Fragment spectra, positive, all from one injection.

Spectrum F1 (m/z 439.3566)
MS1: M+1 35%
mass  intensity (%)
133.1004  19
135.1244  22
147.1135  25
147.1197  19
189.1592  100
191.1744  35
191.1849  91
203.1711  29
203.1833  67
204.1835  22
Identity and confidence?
Ion formula C30H47O2+; adduct and structure open. A better scan would help confirm this. Some main peaks are unassigned, so the spectrum may be mixed. tR 3.0 min. Energy setting: 20.

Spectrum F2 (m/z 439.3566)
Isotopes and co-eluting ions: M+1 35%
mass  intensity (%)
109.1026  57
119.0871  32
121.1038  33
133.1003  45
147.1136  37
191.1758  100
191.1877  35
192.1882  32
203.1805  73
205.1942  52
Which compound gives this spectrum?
Main product ions: 205.1942 C15H25+, 203.1805 C15H23+, 133.1003 C10H13+, 119.0871 C9H11+, 109.1026 C8H13+. Ion formula C30H47O2+; adduct and structure open. Some main peaks are unassigned, so the spectrum may be mixed. tR 3.0 min. Energy setting: 20.

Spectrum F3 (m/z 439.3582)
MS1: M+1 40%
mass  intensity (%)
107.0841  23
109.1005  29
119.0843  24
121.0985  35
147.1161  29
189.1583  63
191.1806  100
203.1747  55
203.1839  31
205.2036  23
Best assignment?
Ion formula C30H47O2+; adduct and structure open. Some main peaks are unassigned, so the spectrum may be mixed. tR 3.0 min. Energy setting: 20.

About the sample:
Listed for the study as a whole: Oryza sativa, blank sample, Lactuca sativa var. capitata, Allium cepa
Mass spectrometer: Waters Xevo G2 Q-Tof
Sample: tissue: pericarp; organism: Actinidia deliciosa
Data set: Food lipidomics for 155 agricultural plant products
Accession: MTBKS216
